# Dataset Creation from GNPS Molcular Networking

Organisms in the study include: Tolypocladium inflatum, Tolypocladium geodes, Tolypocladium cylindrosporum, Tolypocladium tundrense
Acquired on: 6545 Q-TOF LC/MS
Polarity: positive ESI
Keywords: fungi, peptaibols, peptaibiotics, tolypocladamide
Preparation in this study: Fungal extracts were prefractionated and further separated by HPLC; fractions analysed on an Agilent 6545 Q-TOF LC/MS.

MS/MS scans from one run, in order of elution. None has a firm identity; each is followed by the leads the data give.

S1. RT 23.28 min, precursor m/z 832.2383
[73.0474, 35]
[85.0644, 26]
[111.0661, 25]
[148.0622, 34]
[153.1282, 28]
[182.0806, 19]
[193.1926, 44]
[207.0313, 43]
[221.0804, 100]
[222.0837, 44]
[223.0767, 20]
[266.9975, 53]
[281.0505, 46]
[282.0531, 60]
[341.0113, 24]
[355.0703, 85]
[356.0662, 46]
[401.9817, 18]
By mass alone: 153.1282 C10H17O+, 111.0661 C4H7N4+. No confident formula. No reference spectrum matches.

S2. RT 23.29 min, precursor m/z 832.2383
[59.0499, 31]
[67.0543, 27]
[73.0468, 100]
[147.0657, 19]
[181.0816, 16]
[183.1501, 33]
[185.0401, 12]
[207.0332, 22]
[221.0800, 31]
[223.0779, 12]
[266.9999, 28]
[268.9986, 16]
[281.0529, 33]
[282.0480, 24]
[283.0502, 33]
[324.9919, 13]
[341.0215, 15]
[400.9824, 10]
Reads as siloxane background ion. Confidence 0.95.

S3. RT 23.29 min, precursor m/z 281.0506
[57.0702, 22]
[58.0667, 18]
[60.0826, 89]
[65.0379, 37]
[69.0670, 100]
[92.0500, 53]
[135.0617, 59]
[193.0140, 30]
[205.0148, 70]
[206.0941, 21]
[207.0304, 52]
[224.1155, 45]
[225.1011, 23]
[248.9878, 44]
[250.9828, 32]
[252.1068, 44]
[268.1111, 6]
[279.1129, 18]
Reads as siloxane background ion. A better scan would help confirm this. Confidence 0.93.

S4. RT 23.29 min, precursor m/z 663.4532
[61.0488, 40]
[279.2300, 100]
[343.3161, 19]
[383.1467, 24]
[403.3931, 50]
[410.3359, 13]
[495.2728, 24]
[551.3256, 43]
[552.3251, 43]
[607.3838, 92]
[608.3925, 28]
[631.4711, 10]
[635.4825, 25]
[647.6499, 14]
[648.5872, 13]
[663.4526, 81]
C42H64O4P+; most likely C42H63O4P as [M+H]+. No structure assigned.

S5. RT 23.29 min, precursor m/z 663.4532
[57.0706, 16] = C4H9+
[97.1031, 15]
[105.0709, 36]
[109.1021, 7]
[189.0754, 11]
[202.1177, 17]
[283.2615, 37]
[313.1981, 8]
[383.1329, 17]
[439.2015, 44] = C26H32O4P+
[449.2451, 13]
[495.2670, 100] = C30H40O4P+
[496.2657, 29]
[551.3253, 38] = C34H48O4P+
[552.3323, 10] = C34H49O4P+•
[578.3400, 7]
[581.3270, 6]
[608.3878, 14]
[M+H]+ of C42H63O4P; best candidate, uncertain: Tris(2,4-di-tert-butylphenyl)phosphate, CC(C)(C)c1ccc(OP(=O)(Oc2ccc(C(C)(C)C)cc2C(C)(C)C)Oc2ccc(C(C)(C)C)cc2C(C)(C)C)c(C(C)(C)C)c1. Confidence 0.55.
Ranked candidates for C42H63O4P [M+H]+: Tris(2,4-di-tert-butylphenyl)phosphate, CC(C)(C)c1ccc(OP(=O)(Oc2ccc(C(C)(C)C)cc2C(C)(C)C)Oc2ccc(C(C)(C)C)cc2C(C)(C)C)c(C(C)(C)C)c1: 55%; tris(2,6-ditert-butylphenyl) phosphate, CC(C)(C)c1cccc(C(C)(C)C)c1OP(=O)(Oc1c(C(C)(C)C)cccc1C(C)(C)C)Oc1c(C(C)(C)C)cccc1C(C)(C)C: 11%; tris(2,3-ditert-butylphenyl) phosphate, CC(C)(C)c1cccc(OP(=O)(Oc2cccc(C(C)(C)C)c2C(C)(C)C)Oc2cccc(C(C)(C)C)c2C(C)(C)C)c1C(C)(C)C: 8%; tris(2,5-ditert-butylphenyl) phosphate, CC(C)(C)c1ccc(C(C)(C)C)c(OP(=O)(Oc2cc(C(C)(C)C)ccc2C(C)(C)C)Oc2cc(C(C)(C)C)ccc2C(C)(C)C)c1: 5%; none of these: 21%

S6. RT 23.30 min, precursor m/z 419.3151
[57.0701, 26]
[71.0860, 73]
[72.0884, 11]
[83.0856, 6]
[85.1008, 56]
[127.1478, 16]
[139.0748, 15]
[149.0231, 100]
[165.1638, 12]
Formula candidates: C26H43O4+ (score 0.87, explains 89%). Assuming C26H43O4+: fragments: 165.1638 C12H21+, 149.0231 C8H5O3+, 139.0748 C8H11O2+, 127.1478 C9H19+, 85.1008 C6H13+, 83.0856 C6H11+, 71.0860 C5H11+, 57.0701 C4H9+. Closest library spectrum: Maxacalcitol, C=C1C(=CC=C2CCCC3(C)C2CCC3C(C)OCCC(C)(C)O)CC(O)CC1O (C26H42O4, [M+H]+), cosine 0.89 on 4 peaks; too weak to name it.

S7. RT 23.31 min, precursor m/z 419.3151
[55.0543, 46] = C4H7+
[57.0700, 100] = C4H9+
[72.0440, 24]
[83.0853, 11] = C6H11+
[85.0094, 15]
[85.1001, 10] = C6H13+
[105.0711, 12]
[119.0845, 13] = C9H11+
[121.0284, 35] = C7H5O2+
[122.0336, 11]
[149.0239, 29] = C8H5O3+
[150.0275, 29]
[177.0773, 6]
[197.0954, 15] = C14H13O+
[237.1459, 13]
[241.0855, 6]
[247.1442, 32]
[289.1349, 6]
[M+H]+ of C26H42O4; a weak lead is Diisononyl phthalate, CC(C)CCCCCCOC(=O)c1ccccc1C(=O)OCCCCCCC(C)C or something close to it. Likely class: Benzene and substituted derivatives. Confidence 0.61.
Ranked candidates for C26H42O4 [M+H]+: Diisononyl phthalate, CC(C)CCCCCCOC(=O)c1ccccc1C(=O)OCCCCCCC(C)C: 44%; Bis(3,5,5-trimethylhexyl) phthalate, CC(CCOC(=O)c1ccccc1C(=O)OCCC(C)CC(C)(C)C)CC(C)(C)C: 8%; CC(C)CCCCCCCOC(=O)c1ccccc1C(=O)OCCCCCC(C)C: 8%; bis(4,5-dimethylheptyl) benzene-1,2-dicarboxylate, CCC(C)C(C)CCCOC(=O)c1ccccc1C(=O)OCCCC(C)C(C)CC: 3%; none of these: 37%

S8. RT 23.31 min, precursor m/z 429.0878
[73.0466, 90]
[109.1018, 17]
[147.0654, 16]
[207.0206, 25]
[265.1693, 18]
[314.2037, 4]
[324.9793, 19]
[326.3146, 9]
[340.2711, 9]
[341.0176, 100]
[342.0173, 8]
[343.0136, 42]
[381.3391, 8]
Reads as siloxane background ion. Confidence 0.95.

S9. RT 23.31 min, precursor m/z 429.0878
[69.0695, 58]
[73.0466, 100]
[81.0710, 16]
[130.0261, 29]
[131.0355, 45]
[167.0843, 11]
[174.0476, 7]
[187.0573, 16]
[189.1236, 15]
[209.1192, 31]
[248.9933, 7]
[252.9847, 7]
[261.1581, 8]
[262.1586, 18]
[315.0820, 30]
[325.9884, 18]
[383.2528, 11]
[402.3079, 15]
Reads as siloxane background ion. A better scan would help confirm this. Confidence 0.93.

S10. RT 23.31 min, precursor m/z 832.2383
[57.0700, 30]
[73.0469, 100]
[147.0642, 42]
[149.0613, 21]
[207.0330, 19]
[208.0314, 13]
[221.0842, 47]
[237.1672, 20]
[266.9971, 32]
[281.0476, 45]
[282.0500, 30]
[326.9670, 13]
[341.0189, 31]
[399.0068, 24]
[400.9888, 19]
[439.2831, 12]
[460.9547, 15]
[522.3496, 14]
Reads as siloxane background ion. Confidence 0.95.

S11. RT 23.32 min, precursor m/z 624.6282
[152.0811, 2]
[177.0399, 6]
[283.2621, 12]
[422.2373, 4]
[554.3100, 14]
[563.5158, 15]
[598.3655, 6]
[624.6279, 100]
Tentative composition C40H82NO3+. A better scan would help confirm this.

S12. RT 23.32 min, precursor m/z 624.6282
[57.0700, 40] = C4H9+
[83.0821, 23]
[123.1147, 11]
[137.1323, 9] = C10H17+
[142.0778, 15]
[144.1372, 11] = C8H18NO+
[159.1178, 14]
[203.0926, 13]
[221.0835, 21]
[266.9914, 7]
[310.3107, 39] = C20H40NO+
[311.2936, 100] = C20H39O2+
[312.2989, 15]
[340.3553, 96] = C22H46NO+
[341.3591, 25]
[355.0694, 11]
[413.2234, 18]
[624.6334, 20] = precursor
Tentative composition C40H82NO3+. Confidence 0.78.
Ranked candidates for C40H81NO3 [M+H]+: 2-[2-hydroxyethyl(octadecyl)amino]ethyl octadecanoate, CCCCCCCCCCCCCCCCCCN(CCO)CCOC(=O)CCCCCCCCCCCCCCCCC: 30%; none of these: 70%

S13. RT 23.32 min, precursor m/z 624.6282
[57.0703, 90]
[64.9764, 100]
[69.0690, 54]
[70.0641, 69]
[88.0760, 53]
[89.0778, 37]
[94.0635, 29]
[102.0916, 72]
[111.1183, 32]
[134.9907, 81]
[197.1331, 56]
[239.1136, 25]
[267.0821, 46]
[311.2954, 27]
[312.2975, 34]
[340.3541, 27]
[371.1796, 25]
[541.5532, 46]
Tentative composition C40H82NO3+.

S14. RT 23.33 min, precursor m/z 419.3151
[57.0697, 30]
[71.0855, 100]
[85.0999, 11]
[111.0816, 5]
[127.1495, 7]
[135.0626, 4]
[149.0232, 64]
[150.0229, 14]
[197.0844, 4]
Formula candidates: C26H43O4+ (score 0.53, explains 57%). The first would be C26H42O4 as [M+H]+. Assuming C26H43O4+: main product ions: 149.0232 C8H5O3+, 71.0855 C5H11+, 57.0697 C4H9+. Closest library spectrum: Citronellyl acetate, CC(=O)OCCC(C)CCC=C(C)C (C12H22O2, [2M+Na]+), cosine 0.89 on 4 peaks; too weak to name it.

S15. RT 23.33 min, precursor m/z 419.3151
[57.0697, 25] = C4H9+
[71.0861, 47] = C5H11+
[72.0908, 20]
[73.0451, 7]
[81.0688, 16] = C6H9+
[83.0854, 24] = C6H11+
[85.1025, 48]
[97.1000, 18] = C7H13+
[122.1065, 11]
[125.0387, 6]
[133.0992, 12]
[136.0599, 9]
[149.0228, 100] = C8H5O3+
[150.0248, 7]
[151.0289, 16]
[209.1204, 6]
[249.1095, 22]
[361.2380, 13] = C22H33O4+ (loss of C4H10)
C26H43O4+; most likely C26H42O4 as [M+H]+. No structure assigned. Likely class: Benzene and substituted derivatives. A better scan would help confirm this. Confidence 0.93.

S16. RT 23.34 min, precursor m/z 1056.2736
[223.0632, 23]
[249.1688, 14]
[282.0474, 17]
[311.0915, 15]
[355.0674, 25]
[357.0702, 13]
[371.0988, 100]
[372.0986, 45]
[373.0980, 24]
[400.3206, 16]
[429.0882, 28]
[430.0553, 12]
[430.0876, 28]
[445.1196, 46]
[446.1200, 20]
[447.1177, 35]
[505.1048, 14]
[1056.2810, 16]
Reads as siloxane background ion. A better scan would help confirm this. Confidence 0.93.

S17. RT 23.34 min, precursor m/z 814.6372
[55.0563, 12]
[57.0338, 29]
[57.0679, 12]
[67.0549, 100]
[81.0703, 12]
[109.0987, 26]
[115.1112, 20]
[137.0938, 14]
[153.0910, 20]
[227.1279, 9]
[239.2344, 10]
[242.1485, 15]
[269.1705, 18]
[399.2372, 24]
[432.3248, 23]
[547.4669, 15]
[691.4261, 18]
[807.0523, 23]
By mass alone: 81.0703 C6H9+, 67.0549 C5H7+, 57.0338 C3H5O+. No confident formula. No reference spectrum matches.

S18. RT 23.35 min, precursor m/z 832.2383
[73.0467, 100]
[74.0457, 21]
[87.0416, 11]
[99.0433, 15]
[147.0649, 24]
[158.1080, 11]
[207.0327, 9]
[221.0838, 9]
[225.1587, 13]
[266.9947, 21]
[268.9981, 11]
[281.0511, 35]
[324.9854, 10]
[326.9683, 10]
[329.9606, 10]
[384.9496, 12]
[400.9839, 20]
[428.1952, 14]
Reads as siloxane background ion. Confidence 0.95.

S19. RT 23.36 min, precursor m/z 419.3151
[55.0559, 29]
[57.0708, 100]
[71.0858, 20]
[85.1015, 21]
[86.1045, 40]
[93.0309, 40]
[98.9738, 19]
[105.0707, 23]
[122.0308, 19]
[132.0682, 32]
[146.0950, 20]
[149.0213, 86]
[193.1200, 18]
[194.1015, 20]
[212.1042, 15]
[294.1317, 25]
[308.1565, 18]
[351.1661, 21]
C26H43O4+; most likely C26H42O4 as [M+H]+. No structure assigned. Some main peaks are unassigned, so the spectrum may be mixed.

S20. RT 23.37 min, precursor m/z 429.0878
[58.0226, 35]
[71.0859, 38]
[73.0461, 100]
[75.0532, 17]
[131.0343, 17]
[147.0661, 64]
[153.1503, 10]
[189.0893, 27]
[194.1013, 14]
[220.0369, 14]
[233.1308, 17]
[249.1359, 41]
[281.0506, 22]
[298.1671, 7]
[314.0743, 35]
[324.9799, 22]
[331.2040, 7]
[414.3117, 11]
Reads as siloxane background ion. A better scan would help confirm this. Confidence 0.93.

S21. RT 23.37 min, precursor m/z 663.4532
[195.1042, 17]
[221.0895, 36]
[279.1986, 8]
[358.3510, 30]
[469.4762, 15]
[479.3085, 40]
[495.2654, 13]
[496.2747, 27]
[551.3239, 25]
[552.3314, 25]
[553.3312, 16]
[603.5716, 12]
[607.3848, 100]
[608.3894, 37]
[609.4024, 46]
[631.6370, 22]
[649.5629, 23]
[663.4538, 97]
C42H64O4P+; most likely C42H63O4P as [M+H]+. No structure assigned. Some main peaks are unassigned, so the spectrum may be mixed.

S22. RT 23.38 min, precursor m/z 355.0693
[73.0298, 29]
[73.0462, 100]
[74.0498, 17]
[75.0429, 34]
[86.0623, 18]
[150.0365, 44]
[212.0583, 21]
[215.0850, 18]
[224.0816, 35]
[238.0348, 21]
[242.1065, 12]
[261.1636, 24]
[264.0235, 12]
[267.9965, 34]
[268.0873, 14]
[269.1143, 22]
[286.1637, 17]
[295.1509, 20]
Reads as siloxane background ion. A better scan would help confirm this. Confidence 0.93.

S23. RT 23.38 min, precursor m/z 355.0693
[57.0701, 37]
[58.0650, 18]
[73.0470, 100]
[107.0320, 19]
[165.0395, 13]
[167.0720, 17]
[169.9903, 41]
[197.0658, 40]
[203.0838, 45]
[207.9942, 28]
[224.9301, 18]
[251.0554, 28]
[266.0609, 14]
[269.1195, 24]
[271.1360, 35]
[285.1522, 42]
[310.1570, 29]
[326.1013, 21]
Reads as siloxane background ion. A better scan would help confirm this. Confidence 0.93.

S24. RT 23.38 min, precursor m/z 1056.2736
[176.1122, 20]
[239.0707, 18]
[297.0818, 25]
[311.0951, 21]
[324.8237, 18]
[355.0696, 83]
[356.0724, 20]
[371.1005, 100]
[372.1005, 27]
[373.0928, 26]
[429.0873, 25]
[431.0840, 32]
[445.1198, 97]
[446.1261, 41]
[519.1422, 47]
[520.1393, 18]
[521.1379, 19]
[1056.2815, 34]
Reads as siloxane background ion. A better scan would help confirm this. Confidence 0.93.

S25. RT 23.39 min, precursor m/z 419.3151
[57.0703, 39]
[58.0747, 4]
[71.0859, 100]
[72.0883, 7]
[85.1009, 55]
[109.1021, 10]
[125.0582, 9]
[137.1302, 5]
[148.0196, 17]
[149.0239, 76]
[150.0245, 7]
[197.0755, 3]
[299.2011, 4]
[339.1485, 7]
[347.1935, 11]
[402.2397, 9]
Formula candidates: C26H43O4+ (score 0.80, explains 53%). The first would be C26H42O4 as [M+H]+. Assuming C26H43O4+: peaks explained: 149.0239 C8H5O3+, 109.1021 C8H13+, 85.1009 C6H13+, 71.0859 C5H11+, 57.0703 C4H9+. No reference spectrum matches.
